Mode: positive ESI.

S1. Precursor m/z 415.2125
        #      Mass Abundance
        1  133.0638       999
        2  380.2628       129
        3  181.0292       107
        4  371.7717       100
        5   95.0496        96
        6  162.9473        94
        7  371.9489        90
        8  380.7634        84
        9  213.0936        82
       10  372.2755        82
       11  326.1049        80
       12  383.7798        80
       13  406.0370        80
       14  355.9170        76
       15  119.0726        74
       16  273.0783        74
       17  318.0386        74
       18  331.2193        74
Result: C24H31O6+; most likely C24H30O6 as [M+H]+. No structure assigned. A better scan would help confirm this. Estimated probability 0.73. Elutes at 458 s.
Peaks:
  m/z 95.0496 C6H7O+
  m/z 133.0638 C9H9O+
Ranked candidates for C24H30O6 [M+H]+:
  CCc1ccc(C2OC3COC(c4ccc(CC)cc4)OC3C(C(O)CO)O2)cc1 (23%)
  not listed (77%)

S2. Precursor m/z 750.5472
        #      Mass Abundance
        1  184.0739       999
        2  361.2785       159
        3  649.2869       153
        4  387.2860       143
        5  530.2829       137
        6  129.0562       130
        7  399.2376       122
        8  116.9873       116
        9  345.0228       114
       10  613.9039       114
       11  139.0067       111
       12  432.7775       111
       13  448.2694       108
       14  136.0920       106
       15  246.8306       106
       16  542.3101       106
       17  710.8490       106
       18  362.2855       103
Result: Best ion formula, uncertain: C43H77NO7P+. A better scan would help confirm this. Elutes at 463 s.

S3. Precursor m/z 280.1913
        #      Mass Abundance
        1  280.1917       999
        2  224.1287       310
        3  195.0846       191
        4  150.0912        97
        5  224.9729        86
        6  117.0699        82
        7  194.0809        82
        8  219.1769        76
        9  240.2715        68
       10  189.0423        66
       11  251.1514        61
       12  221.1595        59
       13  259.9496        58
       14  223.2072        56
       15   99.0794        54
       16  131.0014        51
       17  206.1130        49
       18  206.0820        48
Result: Ion formula C16H26NO3+; adduct and structure open. Elutes at 463 s.

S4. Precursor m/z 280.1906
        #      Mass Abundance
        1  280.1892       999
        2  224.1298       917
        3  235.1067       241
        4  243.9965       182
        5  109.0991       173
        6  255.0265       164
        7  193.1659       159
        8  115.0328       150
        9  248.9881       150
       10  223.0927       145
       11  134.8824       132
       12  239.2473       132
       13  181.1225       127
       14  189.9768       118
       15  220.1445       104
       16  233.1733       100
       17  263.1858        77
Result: Ion formula C16H26NO3+; adduct and structure open. A better scan would help confirm this. Elutes at 465 s.

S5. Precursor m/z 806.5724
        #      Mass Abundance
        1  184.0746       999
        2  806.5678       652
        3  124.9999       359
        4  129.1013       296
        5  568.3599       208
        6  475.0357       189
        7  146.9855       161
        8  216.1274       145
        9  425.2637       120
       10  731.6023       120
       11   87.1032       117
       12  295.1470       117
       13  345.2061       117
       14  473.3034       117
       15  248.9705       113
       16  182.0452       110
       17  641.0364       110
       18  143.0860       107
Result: Best ion formula, uncertain: C46H81NO8P+. Elutes at 466 s.

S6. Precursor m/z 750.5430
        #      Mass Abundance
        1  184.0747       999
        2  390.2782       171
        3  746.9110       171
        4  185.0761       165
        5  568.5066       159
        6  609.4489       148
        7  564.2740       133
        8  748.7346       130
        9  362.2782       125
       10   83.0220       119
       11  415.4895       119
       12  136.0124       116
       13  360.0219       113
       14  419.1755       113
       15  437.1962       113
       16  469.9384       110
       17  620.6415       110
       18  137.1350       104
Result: Best ion formula, uncertain: C43H77NO7P+. Elutes at 466 s.

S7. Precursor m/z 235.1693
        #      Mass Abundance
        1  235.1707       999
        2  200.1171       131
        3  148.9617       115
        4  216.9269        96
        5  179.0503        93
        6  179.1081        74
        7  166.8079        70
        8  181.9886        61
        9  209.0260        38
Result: Ion formula C15H23O2+; adduct and structure open. A better scan would help confirm this. Elutes at 471 s.

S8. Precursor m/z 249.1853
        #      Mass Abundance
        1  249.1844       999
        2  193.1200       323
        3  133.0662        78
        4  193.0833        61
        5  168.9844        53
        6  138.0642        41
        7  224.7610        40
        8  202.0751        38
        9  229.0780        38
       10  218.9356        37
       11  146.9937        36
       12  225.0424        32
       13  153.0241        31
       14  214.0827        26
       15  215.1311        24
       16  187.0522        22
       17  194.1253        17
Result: Ion formula C16H25O2+; adduct and structure open. A better scan would help confirm this. Elutes at 471 s.

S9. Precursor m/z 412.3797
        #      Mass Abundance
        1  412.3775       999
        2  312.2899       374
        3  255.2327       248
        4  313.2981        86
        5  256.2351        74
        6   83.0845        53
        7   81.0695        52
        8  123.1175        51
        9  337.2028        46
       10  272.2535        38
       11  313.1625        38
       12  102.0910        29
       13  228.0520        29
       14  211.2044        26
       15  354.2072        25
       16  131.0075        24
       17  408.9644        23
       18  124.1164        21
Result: Best ion formula, uncertain: C25H50NO3+. Estimated probability 0.82. Elutes at 472 s.
Peaks:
  m/z 81.0695 C6H9+
  m/z 83.0845 C6H11+
  m/z 102.0910 C5H12NO+
  m/z 123.1175 C9H15+
  m/z 255.2327 C16H31O2+
  m/z 312.2899 C19H38NO2+
  m/z 412.3775 C25H50NO3+ (precursor)

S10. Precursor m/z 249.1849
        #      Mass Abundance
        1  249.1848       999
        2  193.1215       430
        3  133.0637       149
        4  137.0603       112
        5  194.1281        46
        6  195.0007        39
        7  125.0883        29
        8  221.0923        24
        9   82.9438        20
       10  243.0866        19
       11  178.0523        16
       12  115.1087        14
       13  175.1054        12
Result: Best ion formula, uncertain: C16H25O2+. A better scan would help confirm this. Estimated probability 0.78. Elutes at 472 s.
Peaks:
  m/z 137.0603 C8H9O2+
  m/z 193.1215 C12H17O2+
  m/z 249.1848 C16H25O2+ (precursor)

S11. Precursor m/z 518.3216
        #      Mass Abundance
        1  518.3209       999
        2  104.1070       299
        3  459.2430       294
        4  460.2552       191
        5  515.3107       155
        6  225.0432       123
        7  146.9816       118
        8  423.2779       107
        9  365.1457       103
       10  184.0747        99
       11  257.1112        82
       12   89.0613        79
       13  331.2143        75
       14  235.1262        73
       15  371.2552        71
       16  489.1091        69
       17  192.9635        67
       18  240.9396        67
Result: Tentatively the lipid LPC 16:0 (C24H50NO7P, [M+Na]+). Elutes at 472 s.

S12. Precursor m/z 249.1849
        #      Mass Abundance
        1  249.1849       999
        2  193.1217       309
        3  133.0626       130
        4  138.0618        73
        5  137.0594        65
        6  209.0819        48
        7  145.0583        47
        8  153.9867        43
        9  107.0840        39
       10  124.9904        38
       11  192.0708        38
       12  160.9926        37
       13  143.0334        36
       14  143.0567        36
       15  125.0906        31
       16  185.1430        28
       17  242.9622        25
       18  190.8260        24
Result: Best ion formula, uncertain: C16H25O2+. Elutes at 474 s.

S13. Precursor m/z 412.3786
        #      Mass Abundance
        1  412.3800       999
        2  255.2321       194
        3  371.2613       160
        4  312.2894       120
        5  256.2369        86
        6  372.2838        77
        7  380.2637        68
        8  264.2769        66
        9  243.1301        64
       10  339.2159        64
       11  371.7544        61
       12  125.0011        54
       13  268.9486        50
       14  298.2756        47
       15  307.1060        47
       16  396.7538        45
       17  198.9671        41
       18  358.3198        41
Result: Best ion formula, uncertain: C25H50NO3+. Elutes at 474 s.

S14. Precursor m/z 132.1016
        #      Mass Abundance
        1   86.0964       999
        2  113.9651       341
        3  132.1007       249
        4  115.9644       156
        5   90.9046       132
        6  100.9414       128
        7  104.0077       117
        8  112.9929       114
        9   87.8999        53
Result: [M+H]+ of C6H13NO2; a weak lead is Leucine, CC(C)CC(N)C(=O)O or something close to it. Likely class: Carboxylic acids and derivatives. A better scan would help confirm this. Estimated probability 0.56. Elutes at 475 s.
Peaks:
  m/z 86.0964 C5H12N+
  m/z 132.1007 C6H14NO2+ (precursor)
Ranked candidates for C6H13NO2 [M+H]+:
  Leucine, CC(C)CC(N)C(=O)O (56%)
  Isoleucine, CCC(C)C(N)C(=O)O (6%)
  not listed (38%)

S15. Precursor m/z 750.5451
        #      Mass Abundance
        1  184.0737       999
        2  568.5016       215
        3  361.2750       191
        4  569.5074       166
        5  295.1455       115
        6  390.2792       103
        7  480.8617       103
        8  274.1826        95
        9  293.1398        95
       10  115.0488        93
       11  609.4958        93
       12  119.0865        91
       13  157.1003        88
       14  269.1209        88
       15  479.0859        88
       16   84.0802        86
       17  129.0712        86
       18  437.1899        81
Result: Best ion formula, uncertain: C43H77NO7P+. Likely class: Glycerophospholipids. Estimated probability 0.58. Elutes at 476 s.
Peaks:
  m/z 84.0802 C5H10N+
  m/z 157.1003 C12H13+
  m/z 184.0737 C5H15NO4P+
  m/z 295.1455 C16H24O3P+
  m/z 361.2750 C23H37O3+
  m/z 390.2792 C27H36NO+

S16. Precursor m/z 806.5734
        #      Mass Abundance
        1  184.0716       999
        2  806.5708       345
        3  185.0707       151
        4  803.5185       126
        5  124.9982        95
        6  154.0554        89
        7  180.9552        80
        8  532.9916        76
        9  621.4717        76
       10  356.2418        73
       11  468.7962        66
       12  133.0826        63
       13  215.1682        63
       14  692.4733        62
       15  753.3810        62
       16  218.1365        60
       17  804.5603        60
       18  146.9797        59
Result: Best ion formula, uncertain: C46H81NO8P+. Elutes at 476 s.

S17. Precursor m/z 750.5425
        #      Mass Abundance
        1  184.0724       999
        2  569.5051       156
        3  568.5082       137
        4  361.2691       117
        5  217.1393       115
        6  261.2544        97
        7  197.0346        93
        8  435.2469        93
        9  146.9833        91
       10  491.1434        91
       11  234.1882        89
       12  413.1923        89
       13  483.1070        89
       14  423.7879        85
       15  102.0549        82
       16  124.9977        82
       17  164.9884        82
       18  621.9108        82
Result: Best ion formula, uncertain: C43H77NO7P+. Likely class: Glycerophospholipids. Estimated probability 0.90. Elutes at 481 s.
Peaks:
  m/z 102.0549 C4H8NO2+
  m/z 146.9833 C4H4O4P+
  m/z 184.0724 C5H15NO4P+
  m/z 568.5082 C38H66NO2+

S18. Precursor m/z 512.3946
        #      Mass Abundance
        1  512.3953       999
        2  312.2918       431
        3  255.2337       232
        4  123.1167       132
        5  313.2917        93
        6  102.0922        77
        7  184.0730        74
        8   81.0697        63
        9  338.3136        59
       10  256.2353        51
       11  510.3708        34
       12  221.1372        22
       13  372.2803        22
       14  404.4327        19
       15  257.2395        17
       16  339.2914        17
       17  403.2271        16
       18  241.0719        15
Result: Best ion formula, uncertain: C29H54NO6+. A better scan would help confirm this. Elutes at 487 s.

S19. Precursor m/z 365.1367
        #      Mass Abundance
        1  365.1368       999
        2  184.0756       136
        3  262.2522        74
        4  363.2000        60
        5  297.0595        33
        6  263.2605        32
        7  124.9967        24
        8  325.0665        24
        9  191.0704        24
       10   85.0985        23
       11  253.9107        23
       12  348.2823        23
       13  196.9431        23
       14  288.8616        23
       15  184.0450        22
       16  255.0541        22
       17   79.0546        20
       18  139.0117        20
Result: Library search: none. No confident formula. Fragments with one fitting formula: 79.0546 C6H7+. Elutes at 491 s.

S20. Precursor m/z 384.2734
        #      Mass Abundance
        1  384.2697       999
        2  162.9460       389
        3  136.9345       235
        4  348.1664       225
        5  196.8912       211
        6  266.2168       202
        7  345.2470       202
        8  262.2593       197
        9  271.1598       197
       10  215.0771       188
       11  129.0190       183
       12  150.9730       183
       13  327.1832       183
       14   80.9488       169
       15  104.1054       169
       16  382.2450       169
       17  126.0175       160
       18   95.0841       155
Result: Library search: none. No confident formula. Fragments with one fitting formula: 129.0190 C5H5O4+. Elutes at 491 s.

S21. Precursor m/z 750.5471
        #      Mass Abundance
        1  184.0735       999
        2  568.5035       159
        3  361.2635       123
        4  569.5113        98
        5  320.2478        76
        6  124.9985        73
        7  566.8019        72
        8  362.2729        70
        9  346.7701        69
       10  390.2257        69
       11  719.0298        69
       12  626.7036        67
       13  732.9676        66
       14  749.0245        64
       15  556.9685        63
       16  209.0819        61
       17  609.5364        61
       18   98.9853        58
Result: Best ion formula, uncertain: C40H81NO7PS+. Estimated probability 0.75. Elutes at 492 s.
Peaks:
  m/z 184.0735 C5H15NO4P+
  m/z 209.0819 C11H13O4+
  m/z 362.2729 C19H40NO3S+
  m/z 609.5364 C38H74O3P+

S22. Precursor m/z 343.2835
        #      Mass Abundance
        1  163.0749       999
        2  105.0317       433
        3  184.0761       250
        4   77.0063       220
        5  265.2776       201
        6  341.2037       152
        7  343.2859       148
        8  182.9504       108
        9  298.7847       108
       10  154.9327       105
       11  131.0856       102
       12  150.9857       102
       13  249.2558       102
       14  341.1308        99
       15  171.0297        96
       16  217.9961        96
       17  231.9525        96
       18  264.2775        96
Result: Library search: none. No confident formula. Fragments with one fitting formula: 131.0856 C10H11+. Elutes at 494 s.

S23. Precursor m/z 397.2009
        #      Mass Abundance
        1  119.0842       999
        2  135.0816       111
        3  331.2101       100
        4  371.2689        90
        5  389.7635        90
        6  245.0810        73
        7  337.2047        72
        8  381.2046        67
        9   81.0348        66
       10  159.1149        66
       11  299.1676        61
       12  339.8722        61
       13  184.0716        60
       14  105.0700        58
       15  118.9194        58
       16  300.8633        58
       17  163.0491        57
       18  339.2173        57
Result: Ion formula C24H29O5+; adduct and structure open. Elutes at 495 s.

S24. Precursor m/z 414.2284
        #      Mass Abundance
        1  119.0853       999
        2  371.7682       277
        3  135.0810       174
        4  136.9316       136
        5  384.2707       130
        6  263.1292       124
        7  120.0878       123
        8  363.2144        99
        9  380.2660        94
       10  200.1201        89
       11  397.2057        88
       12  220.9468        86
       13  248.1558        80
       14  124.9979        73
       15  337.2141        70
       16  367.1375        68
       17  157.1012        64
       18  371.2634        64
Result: Best ion formula, uncertain: C24H32NO5+. Estimated probability 0.60. Elutes at 496 s.
Peaks:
  m/z 119.0853 C9H11+
  m/z 135.0810 C9H11O+
  m/z 157.1012 C12H13+
  m/z 263.1292 C15H19O4+

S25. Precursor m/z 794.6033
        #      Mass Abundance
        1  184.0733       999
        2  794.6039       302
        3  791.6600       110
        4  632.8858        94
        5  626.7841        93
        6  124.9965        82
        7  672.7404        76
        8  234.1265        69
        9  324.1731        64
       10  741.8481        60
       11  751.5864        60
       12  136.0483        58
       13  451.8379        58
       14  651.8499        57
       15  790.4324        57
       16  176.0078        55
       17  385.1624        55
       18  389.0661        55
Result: Probably PC O-38:5, C46H84NO7P, as [M+H]+. Estimated probability 0.75. Elutes at 499 s.
Peaks:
  m/z 184.0733 C5H15NO4P+
  m/z 794.6039 C46H85NO7P+ (precursor)

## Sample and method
Mass spectrometer: maXis 4G
Run details: run type: blank
Project: Nobel twin study blood plasma
Repository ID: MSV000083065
